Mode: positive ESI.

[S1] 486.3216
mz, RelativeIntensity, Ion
54.0336, 0.03, C3H4N+
54.0363, 0.02, 
84.0813, 0.01, C5H10N+
107.0853, 0.01, C8H11+
118.9077, 0.01, 
119.0856, 0.02, C9H11+
121.1011, 0.01, C9H13+
147.1171, 0.02, C11H15+
148.0038, 0.03, 
149.1326, 0.01, C11H17+
159.1177, 0.01, C12H15+
161.1328, 0.01, C12H17+
185.1326, 0.01, C14H17+
203.1406, 0.01, 
244.1815, 0.01, C17H24O+•
442.3313, 0.02, C28H44NO3+
468.3104, 0.02, C29H42NO4+
486.3228, 1.00, C29H44NO5+ (precursor)
Annotation: Best ion formula, uncertain: C29H44NO5+. Confidence 0.86. Retention time: 12.9 min. Energy setting: 30.
Chance of each structure for C29H43NO5 [M+H]+: CC12CCC3C(CCC4(O)CC(O)CCC34C=NC3CCCCC3)C1(O)CCC2C1=CC(=O)OC1 (0.16) | CC(C)C(N)C(=O)OC1CC(O)C2(C)C(CCC3C4CCC(c5ccc(=O)oc5)C4(C)CCC32)C1 (0.14) | CC(C)C(N)(C(=O)OO)C1CCC2(C)C(CCC3C2CCC2(C)C(c4ccc(=O)oc4)CCC32)C1 (0.07) | other (0.63)

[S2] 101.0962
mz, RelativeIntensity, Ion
55.0546, 1.00, C4H7+
59.0495, 0.62, C3H7O+
83.0863, 0.88, C6H11+
83.0911, 0.18, 
Annotation: Ion C6H13O+, likely [M+H]+ of C6H12O; structure open. Confidence 0.72. Retention time: 12.8 min. Energy setting: 30.

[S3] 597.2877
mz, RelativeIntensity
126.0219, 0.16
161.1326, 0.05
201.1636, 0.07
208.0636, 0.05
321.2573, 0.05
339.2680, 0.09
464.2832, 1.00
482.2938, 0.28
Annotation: Ion formula C26H49N2O9S2+; adduct and structure open. Retention time: 13.0 min. Energy setting: 30.

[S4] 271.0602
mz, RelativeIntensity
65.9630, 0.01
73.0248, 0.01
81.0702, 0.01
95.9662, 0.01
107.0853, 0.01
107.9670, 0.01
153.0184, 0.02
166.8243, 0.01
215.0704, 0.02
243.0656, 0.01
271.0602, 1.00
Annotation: Ion formula C15H11O5+; adduct and structure open. Retention time: 12.8 min. Energy setting: 30.

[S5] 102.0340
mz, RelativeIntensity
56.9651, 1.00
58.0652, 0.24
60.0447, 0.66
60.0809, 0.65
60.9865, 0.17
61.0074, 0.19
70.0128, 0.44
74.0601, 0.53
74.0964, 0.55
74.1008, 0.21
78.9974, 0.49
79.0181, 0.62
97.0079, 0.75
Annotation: Formula: undetermined. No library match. The spectrum may be mixed. Retention time: 12.8 min. Energy setting: 30.

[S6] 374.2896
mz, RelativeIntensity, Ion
62.0603, 0.25, C2H8NO+
70.0654, 0.11, C4H8N+
88.0761, 1.00, C4H10NO+
144.1389, 0.32, C8H18NO+
260.1869, 0.56, 
329.0499, 0.19, 
342.8047, 0.08, 
350.9972, 0.46, 
352.0671, 0.11, 
374.2895, 0.71, C20H40NO5+ (precursor)
Annotation: Ion C20H40NO5+, likely [M+H]+ of C20H39NO5; structure open. This scan alone may not settle the call. Confidence 0.79. Retention time: 12.8 min. Energy setting: 30.

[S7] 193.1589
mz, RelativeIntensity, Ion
69.0700, 0.05, C5H9+
95.0857, 0.03, C7H11+
107.9597, 0.04, 
107.9668, 0.15, 
109.1010, 0.04, C8H13+
119.0853, 0.04, C9H11+
123.0803, 0.03, C8H11O+
133.1014, 0.04, C10H13+
135.1168, 0.04, C10H15+
137.0963, 0.73, C9H13O+
147.1175, 0.03, C11H15+
151.1118, 0.04, C10H15O+
175.1485, 0.10, C13H19+
193.1590, 1.00, C13H21O+ (precursor)
Annotation: Ion C13H21O+, likely [M+H]+ of C13H20O; structure open. Confidence 0.77. Retention time: 13.0 min. Energy setting: 30.
Chance of each structure for C13H20O [M+H]+: Ionone, CC(=O)C=CC1C(C)=CCCC1(C)C (0.23) | 3,5,5-trimethyl-6-(2-methylprop-1-enyl)cyclohex-3-en-1-one, CC(C)=CC1C(=O)CC(C)=CC1(C)C (0.04) | other (0.73)

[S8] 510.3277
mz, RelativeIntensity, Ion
81.0707, 0.43, C6H9+
164.1187, 0.37, C11H16O+•
173.1175, 0.52, C9H17O3+
195.1381, 0.52, C12H19O2+
198.0860, 0.34, 
277.2163, 1.00, C18H29O2+
295.2270, 0.88, 
322.0117, 0.34, 
Annotation: Best ion formula, uncertain: C24H48NO10+. Confidence 0.68. Retention time: 12.9 min. Energy setting: 30.

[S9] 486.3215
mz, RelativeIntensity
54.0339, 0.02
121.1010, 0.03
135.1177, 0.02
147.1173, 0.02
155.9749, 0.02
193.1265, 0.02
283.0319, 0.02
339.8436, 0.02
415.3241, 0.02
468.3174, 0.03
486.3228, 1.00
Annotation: Best ion formula, uncertain: C29H44NO5+. Retention time: 12.8 min. Energy setting: 30.

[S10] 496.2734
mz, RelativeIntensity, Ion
97.0650, 0.10, C6H9O+
108.0480, 0.10, C3H10NOS+
121.1010, 0.08, C9H13+
126.0220, 0.47, C2H8NO3S+
159.1170, 0.12, C12H15+
173.1323, 0.09, C13H17+
184.0737, 0.14, C9H12O4+•
208.0644, 0.13, C7H14NO4S+
209.1334, 0.08, C16H17+
209.9232, 0.13, 
317.2264, 0.17, C24H29+
335.2379, 0.54, C24H31O+
353.2468, 0.63, C24H33O2+
371.2590, 0.21, C24H35O3+
414.3004, 0.18, C26H40NO3+
460.2502, 0.41, 
478.2603, 1.00, 
496.2719, 0.51, C26H42NO6S+ (precursor)
Annotation: Ion formula C26H42NO6S+; adduct and structure open. Class: Steroids and steroid derivatives. Confidence 1.00. Retention time: 12.9 min. Energy setting: 30.

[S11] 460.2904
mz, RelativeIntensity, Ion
61.9953, 0.07, 
81.0703, 0.06, C6H9+
84.0449, 0.55, C4H6NO+
102.0548, 0.25, C4H8NO2+
120.0806, 0.13, C8H10N+
130.0499, 1.00, C5H8NO3+
148.0607, 0.86, C5H10NO4+
209.1810, 0.16, 
277.2169, 0.34, C18H29O2+
295.2259, 0.21, 
327.9163, 0.08, 
335.2367, 0.12, 
372.7781, 0.08, 
424.2632, 0.07, 
442.2791, 0.27, C23H40NO7+
Annotation: Ion C23H42NO8+, likely [M+H]+ of C23H41NO8; structure open. Class: Carboxylic acids and derivatives. Confidence 0.89. Retention time: 12.8 min. Energy setting: 30.
Chance of each structure for C23H41NO8 [M+H]+: O=C(O)CCCCCCCC(O)CCCCCCCCC(=O)NC(CCC(=O)O)C(=O)O (in silico) (0.13) | CCCCCCCCC1OOC(CCCCCCCC(=O)NC(CCC(=O)O)C(=O)O)O1 (in silico) (0.03) | other (0.84)

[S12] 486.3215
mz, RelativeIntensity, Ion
54.0336, 0.03, C3H4N+
54.0368, 0.01, 
119.0859, 0.01, C9H11+
121.1010, 0.01, C9H13+
123.1166, 0.01, C9H15+
133.1012, 0.01, C10H13+
145.1021, 0.01, C11H13+
147.1185, 0.01, 
148.0039, 0.08, 
159.1169, 0.01, C12H15+
171.1178, 0.01, C13H15+
210.0086, 0.01, 
352.2348, 0.01, 
361.2503, 0.01, 
370.2469, 0.02, 
388.2585, 0.01, 
468.3122, 0.02, C29H42NO4+
486.3238, 1.00, C29H44NO5+ (precursor)
Annotation: Best ion formula, uncertain: C29H44NO5+. Confidence 0.82. Retention time: 12.8 min. Energy setting: 30.

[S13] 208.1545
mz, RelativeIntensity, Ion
73.0284, 1.00, C3H5O2+
133.9030, 0.05, 
135.0650, 0.07, C5H11O4+
191.1275, 0.11, C9H19O4+
Annotation: Tentatively 2-(2-butoxyethoxy)ethyl formate, CCCCOCCOCCOC=O (C9H18O4, [M+NH4]+). Class: Carboxylic acids and derivatives. Confidence 0.68. Retention time: 13.0 min. Energy setting: 30.
Chance of each structure for C9H18O4 [M+NH4]+: 2-(2-butoxyethoxy)ethyl formate, CCCCOCCOCCOC=O (0.68) | other (0.32)

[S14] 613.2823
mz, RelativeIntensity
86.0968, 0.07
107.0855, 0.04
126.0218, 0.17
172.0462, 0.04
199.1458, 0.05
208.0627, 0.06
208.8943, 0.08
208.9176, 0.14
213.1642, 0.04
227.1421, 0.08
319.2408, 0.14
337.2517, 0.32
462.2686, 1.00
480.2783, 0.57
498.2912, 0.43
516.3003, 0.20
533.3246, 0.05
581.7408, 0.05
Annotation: Ion formula C26H49N2O10S2+; adduct and structure open. Retention time: 12.9 min. Energy setting: 30.

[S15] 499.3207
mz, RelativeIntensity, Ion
126.0222, 0.21, C2H8NO3S+
149.1328, 0.04, C11H17+
161.1329, 0.04, C12H17+
201.1643, 0.05, C15H21+
208.0639, 0.05, C7H14NO4S+
321.2578, 0.05, 
339.2691, 0.09, C24H35O+
464.2831, 1.00, C26H42NO4S+
482.2929, 0.05, C26H44NO5S+
Annotation: Best ion formula, uncertain: C26H47N2O5S+. Class: Steroids and steroid derivatives. Confidence 0.65. Retention time: 13.0 min. Energy setting: 30.
Chance of each structure: CC(CCC(=O)NCCS(=O)(=O)O)C1CCC2C3CC=C4CC(O)CCC4(C)C3CCC12C as [M+NH4]+ (0.09) | CC(CCC(=O)NCCS(=O)(=O)O)C1CCC2C3C(O)CC4CC=CCC4(C)C3CCC12C as [M+NH4]+ (in silico) (0.03) | CC(CCC(=O)NCCS(=O)(=O)O)C1CCC2C3C(O)CC4CC(N)CCC4(C)C3CCC12C as [M+H]+ (0.03) | other (0.85)

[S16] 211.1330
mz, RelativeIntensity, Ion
57.0337, 0.05, C3H5O+
57.0703, 0.06, C4H9+
69.0698, 0.15, C5H9+
81.0703, 0.07, C6H9+
95.0859, 0.13, C7H11+
97.0649, 0.06, C6H9O+
107.0862, 0.07, C8H11+
111.0437, 0.06, C6H7O2+
121.1006, 0.09, C9H13+
123.0807, 0.41, C8H11O+
123.1165, 0.10, C9H15+
151.1118, 0.15, C10H15O+
153.0911, 0.53, C9H13O2+
165.1274, 0.10, C11H17O+
175.1483, 0.12, 
193.1221, 0.17, C12H17O2+
193.1588, 0.35, 
211.1324, 1.00, C12H19O3+ (precursor)
Annotation: Ion C12H19O3+, likely [M+H]+ of C12H18O3; structure open. Confidence 0.76. Retention time: 12.8 min. Energy setting: 30.

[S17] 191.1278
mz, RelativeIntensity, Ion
57.0702, 0.07, C4H9+
59.0494, 0.39, C3H7O+
73.0284, 1.00, C3H5O2+
139.9825, 0.04, 
167.9770, 0.11, 
Annotation: Ion C9H19O4+, likely [M+H]+ of C9H18O4; structure open. Confidence 0.90. Retention time: 13.0 min. Energy setting: 30.
Chance of each structure for C9H18O4 [M+H]+: 2-(2-butoxyethoxy)ethyl formate, CCCCOCCOCCOC=O (0.25) | other (0.75)

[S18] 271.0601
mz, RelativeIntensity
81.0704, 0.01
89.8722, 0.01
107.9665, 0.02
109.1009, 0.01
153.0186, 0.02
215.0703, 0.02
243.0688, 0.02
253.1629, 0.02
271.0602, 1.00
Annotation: Ion formula C15H11O5+; adduct and structure open. Retention time: 13.0 min. Energy setting: 30.

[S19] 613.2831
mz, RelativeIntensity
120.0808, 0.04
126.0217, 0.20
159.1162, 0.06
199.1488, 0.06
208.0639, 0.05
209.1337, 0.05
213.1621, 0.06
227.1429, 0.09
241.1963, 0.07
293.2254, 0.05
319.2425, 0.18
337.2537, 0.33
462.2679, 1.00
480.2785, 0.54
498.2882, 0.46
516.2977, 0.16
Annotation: Ion formula C26H49N2O10S2+; adduct and structure open. Retention time: 12.8 min. Energy setting: 30.

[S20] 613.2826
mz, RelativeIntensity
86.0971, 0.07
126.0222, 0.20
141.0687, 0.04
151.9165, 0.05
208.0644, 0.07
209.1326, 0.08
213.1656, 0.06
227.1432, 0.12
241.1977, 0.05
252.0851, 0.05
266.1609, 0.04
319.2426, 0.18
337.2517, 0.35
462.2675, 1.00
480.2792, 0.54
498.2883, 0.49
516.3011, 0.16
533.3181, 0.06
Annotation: Ion formula C26H49N2O10S2+; adduct and structure open. Retention time: 13.0 min. Energy setting: 30.

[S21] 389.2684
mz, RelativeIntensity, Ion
95.0858, 0.06, C7H11+
109.1013, 0.05, C8H13+
119.0863, 0.04, C9H11+
133.1018, 0.05, C10H13+
145.1021, 0.05, C11H13+
157.1016, 0.05, C12H13+
159.1176, 0.06, C12H15+
211.1495, 0.05, 
227.1428, 0.05, C16H19O+
241.1593, 0.05, C17H21O+
317.2260, 0.09, C24H29+
325.2523, 0.04, C23H33O+
335.2366, 0.29, C24H31O+
353.2476, 0.83, C24H33O2+
371.2581, 1.00, C24H35O3+
389.2691, 0.30, C24H37O4+ (precursor)
Annotation: Likely CC(CCC(=O)O)C1CCC2C3C(O)C(O)C4CC(O)CCC4(C)C3CC(O)C12C or a close isomer (C24H40O6, [M+H-2H2O]+). Class: Steroids and steroid derivatives. This scan alone may not settle the call. Confidence 0.78. Retention time: 12.8 min. Energy setting: 30.
Chance of each structure: 3beta,7alpha,12alpha-Trihydroxychol-5-en-24-oic Acid, CC(CCC(=O)O)C1CCC2C3C(O)C=C4CC(O)CCC4(C)C3CC(O)C12C as [M+H-H2O]+ (0.09) | CC(CCC(=O)O)C1CCC2C3C(O)C(O)C4CC(O)CCC4(C)C3CC(O)C12C as [M+H-2H2O]+ (0.04) | CC(CCC(=O)O)C1CCC2C3C(=O)C(O)C4CC(O)CCC4(C)C3CCC12C as [M+H-H2O]+ (0.03) | other (0.84)

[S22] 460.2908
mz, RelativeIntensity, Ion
77.9929, 0.14, 
84.0447, 0.41, C4H6NO+
102.0551, 0.21, C4H8NO2+
126.0218, 0.20, 
130.0503, 1.00, C5H8NO3+
145.1017, 0.22, C11H13+
148.0605, 0.83, C5H10NO4+
168.1531, 0.20, 
277.2159, 0.36, C18H29O2+
335.2390, 0.20, 
Annotation: Ion C23H42NO8+, likely [M+H]+ of C23H41NO8; structure open. Class: Carboxylic acids and derivatives. Confidence 0.87. Retention time: 13.0 min. Energy setting: 30.
Chance of each structure for C23H41NO8 [M+H]+: O=C(O)CCCCCCCC(O)CCCCCCCCC(=O)NC(CCC(=O)O)C(=O)O (in silico) (0.13) | CCCCCCCCC1OOC(CCCCCCCC(=O)NC(CCC(=O)O)C(=O)O)O1 (in silico) (0.03) | other (0.84)

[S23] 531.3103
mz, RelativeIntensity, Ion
55.9253, 0.11, 
126.0218, 0.35, C2H8NO3S+
208.0646, 0.14, C7H14NO4S+
209.1322, 0.13, 
253.1606, 0.13, 
317.2258, 0.19, 
335.2390, 0.78, 
353.2487, 0.12, C24H33O2+
460.2535, 0.89, C26H38NO4S+
478.2614, 1.00, C26H40NO5S+
496.2725, 0.36, C26H42NO6S+
514.2798, 0.15, 
Annotation: Ion C26H47N2O7S+, likely [M+NH4]+ of C26H43NO7S; structure open. Class: Steroids and steroid derivatives. Confidence 0.97. Retention time: 12.9 min. Energy setting: 30.
Chance of each structure for C26H43NO7S [M+NH4]+: 7-oxo-taurodeoxycholate, CC(CCC(=O)NCCS(=O)(=O)O)C1CCC2C3C(=O)CC4CC(O)CCC4(C)C3CC(O)C12C (0.30) | other (0.70)

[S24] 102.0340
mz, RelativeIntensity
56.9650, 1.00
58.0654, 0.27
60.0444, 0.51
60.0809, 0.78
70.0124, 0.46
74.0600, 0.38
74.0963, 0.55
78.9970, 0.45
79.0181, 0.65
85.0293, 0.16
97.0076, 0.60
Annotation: Formula: undetermined. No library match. The spectrum may be mixed. Retention time: 13.0 min. Energy setting: 30.

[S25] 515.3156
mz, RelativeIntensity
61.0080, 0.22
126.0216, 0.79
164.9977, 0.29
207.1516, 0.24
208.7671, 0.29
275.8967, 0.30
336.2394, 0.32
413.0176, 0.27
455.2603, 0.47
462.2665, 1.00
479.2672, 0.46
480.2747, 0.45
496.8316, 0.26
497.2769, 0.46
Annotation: Best ion formula, uncertain: C26H47N2O6S+. Another ion of the same compound would help confirm this. The spectrum may be mixed. Retention time: 13.0 min. Energy setting: 30.

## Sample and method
Mass spectrometer: Thermo Q Exactive Orbitrap
This injection: run type: pooled QC; material: Feces; chromatography: Reversed phase; Thermo Hypersil GOLD aQ (100 x 2.1mm,1.9um)
Study: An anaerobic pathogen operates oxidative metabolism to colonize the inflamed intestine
